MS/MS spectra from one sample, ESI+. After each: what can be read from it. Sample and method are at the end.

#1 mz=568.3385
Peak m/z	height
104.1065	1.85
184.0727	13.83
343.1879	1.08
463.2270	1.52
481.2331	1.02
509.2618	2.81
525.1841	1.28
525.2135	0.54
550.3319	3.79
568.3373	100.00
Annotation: Likely the lipid LPC 22:6 (C30H50NO7P, [M+H]+). (p = 0.80). Retention time: 1.4 min.
Fragment ions: m/z 568.3373 C30H51NO7P+ precursor; m/z 550.3319 C30H49NO6P+ (H2O lost); m/z 481.2331 C25H38O7P+ (C5H13N lost); m/z 343.1879 C14H32O7P+; m/z 184.0727 C5H15NO4P+; m/z 104.1065 C5H14NO+

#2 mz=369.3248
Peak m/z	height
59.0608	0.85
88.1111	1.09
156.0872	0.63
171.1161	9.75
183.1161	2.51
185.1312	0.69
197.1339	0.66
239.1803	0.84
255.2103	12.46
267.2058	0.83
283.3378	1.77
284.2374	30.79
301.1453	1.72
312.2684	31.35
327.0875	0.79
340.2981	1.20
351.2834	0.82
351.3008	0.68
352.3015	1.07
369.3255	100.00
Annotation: Ion C25H41N2+, likely [M+H]+ of C25H40N2; structure open. (p = 0.88). Retention time: 1.4 min.
Fragment ions: m/z 369.3255 C25H41N2+ precursor; m/z 312.2684 C22H34N+ (C3H7N lost); m/z 284.2374 C20H30N+ (C5H11N lost); m/z 255.2103 C19H27+; m/z 183.1161 C14H15+; m/z 171.1161 C13H15+

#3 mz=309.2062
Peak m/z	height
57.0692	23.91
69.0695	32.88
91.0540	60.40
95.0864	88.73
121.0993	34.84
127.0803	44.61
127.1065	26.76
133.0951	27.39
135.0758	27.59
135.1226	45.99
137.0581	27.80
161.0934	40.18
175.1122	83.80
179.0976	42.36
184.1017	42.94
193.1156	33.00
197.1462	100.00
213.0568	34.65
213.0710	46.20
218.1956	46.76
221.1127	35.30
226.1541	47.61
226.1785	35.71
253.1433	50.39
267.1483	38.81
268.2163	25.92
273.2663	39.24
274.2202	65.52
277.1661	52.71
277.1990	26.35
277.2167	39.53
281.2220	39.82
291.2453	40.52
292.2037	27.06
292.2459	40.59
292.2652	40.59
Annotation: Tentative composition C18H29O4+. Retention time: 1.4 min.

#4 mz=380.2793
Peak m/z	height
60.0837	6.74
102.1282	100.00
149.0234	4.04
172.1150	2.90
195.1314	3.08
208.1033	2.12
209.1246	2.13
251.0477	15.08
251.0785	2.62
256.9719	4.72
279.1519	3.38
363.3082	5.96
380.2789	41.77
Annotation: Fragments with one fitting formula: 102.1282 C6H16N+. Tentative formulas, best first: C22H38NO4+ (score 0.11, explains 28%). Retention time: 1.4 min.

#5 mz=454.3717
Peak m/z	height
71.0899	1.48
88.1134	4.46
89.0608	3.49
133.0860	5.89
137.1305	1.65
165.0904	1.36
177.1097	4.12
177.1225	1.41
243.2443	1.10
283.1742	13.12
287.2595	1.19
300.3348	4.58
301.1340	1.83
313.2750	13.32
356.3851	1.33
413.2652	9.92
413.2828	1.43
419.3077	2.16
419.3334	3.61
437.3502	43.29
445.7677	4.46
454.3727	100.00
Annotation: Tentative composition C23H52NO7+. A better scan would help confirm this. Retention time: 1.4 min.

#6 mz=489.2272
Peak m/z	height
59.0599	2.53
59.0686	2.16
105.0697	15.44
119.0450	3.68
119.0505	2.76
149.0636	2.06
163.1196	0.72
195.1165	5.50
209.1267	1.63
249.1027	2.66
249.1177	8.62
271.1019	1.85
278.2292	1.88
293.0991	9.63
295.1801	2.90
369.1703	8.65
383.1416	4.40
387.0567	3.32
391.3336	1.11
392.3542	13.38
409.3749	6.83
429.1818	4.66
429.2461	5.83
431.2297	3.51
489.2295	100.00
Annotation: Fragments with one fitting formula: 105.0697 C8H9+, 59.0599 C2H7N2+. Retention time: 1.4 min.

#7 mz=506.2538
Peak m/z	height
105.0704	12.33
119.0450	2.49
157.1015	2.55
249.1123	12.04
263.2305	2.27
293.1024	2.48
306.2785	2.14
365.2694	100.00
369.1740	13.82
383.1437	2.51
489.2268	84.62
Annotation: Tentative composition C30H36NO6+. (p = 0.57). Retention time: 1.4 min.
Fragment ions: m/z 489.2268 C30H33O6+ (NH3 lost); m/z 369.1740 C25H23NO2+•; m/z 249.1123 C14H17O4+; m/z 105.0704 C8H9+

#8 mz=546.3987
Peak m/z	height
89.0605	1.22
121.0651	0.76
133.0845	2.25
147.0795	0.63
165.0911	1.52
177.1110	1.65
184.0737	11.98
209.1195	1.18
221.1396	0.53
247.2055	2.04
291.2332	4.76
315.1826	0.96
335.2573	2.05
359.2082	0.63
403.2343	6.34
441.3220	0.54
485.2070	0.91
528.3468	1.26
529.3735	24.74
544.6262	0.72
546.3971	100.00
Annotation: Losses from the precursor: NH3 to 529.3735. Tentative formulas, best first: C29H56NO8+ (score 0.85, explains 77%). Top candidate: [M+NH4]+ of C29H52O8. Under C29H56NO8+: assigned ions: 529.3735 C29H53O8+, 403.2343 C20H35O8+, 291.2332 C19H31O2+, 247.2055 C17H27O+, 165.0911 C10H13O2+. Retention time: 1.4 min.

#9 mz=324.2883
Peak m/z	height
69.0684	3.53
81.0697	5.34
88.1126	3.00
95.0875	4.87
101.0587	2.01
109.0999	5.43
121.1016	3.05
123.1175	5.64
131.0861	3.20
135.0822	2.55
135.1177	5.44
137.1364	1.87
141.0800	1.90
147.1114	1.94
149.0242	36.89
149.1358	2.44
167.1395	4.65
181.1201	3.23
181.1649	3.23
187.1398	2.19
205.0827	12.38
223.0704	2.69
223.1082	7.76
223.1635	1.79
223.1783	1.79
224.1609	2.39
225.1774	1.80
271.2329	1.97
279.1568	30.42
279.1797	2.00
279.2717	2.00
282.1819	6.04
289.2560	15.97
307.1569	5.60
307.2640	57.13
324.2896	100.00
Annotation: Tentative composition C20H38NO2+. Retention time: 1.5 min.

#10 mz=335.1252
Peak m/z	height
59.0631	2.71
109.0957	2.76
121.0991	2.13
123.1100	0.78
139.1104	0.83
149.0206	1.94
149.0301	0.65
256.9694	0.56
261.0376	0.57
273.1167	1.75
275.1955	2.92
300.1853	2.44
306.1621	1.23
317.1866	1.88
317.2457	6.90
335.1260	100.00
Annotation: Ion formula C19H20NaO4+; adduct and structure open. This ion alone may not settle the call. Retention time: 1.5 min.

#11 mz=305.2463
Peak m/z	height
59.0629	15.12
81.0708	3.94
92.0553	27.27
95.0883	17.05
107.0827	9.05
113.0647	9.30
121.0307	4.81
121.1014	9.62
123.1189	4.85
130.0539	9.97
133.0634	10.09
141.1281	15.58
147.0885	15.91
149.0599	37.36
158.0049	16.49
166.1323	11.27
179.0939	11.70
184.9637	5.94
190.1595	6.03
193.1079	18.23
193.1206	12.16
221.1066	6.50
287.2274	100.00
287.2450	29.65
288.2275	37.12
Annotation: Fragments with one fitting formula: 141.1281 C9H17O+, 121.1014 C9H13+. Retention time: 1.5 min.

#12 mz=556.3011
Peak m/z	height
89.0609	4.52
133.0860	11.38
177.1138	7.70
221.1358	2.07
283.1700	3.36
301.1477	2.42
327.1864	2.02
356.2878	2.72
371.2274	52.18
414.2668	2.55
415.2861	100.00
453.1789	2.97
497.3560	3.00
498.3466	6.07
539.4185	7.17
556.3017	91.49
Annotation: Tentative composition C28H47NO8P+. Class: Glycerophospholipids. (p = 0.75). Retention time: 1.5 min.
Fragment ions: m/z 556.3017 C28H47NO8P+ precursor; m/z 415.2861 C26H39O4+

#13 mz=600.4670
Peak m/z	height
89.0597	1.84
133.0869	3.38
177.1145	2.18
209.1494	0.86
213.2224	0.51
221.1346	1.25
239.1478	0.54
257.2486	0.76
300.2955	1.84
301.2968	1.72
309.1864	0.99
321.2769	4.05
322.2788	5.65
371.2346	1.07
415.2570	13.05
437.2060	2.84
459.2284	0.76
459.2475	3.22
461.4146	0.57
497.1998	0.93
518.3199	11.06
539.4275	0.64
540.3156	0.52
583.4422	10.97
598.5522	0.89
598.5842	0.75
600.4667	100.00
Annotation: Ion formula C30H66NO10+; adduct and structure open. Retention time: 1.5 min.

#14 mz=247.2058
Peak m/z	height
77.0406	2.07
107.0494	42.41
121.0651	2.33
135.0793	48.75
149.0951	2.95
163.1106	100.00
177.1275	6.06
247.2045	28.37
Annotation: Tentative composition C17H27O+. Retention time: 1.5 min.

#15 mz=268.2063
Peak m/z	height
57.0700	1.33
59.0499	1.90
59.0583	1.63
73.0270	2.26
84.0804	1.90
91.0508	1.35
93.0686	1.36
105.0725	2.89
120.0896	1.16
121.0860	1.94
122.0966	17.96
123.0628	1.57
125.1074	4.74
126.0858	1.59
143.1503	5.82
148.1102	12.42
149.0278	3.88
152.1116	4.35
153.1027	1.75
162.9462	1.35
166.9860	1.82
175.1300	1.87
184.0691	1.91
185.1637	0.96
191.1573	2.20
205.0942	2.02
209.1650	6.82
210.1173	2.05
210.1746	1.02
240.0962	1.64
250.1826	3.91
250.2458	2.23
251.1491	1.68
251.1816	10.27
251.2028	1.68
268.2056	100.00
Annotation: Fragments with one fitting formula: 122.0966 C8H12N+, 84.0804 C5H10N+, 59.0499 C3H7O+, 57.0700 C4H9+. Retention time: 1.5 min.

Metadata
Source: Mus musculus
Run details: time: 24 weeks of age; treatment: high-fat diet; material: dorsal root ganglia; strain: C57BL/6
Dataset: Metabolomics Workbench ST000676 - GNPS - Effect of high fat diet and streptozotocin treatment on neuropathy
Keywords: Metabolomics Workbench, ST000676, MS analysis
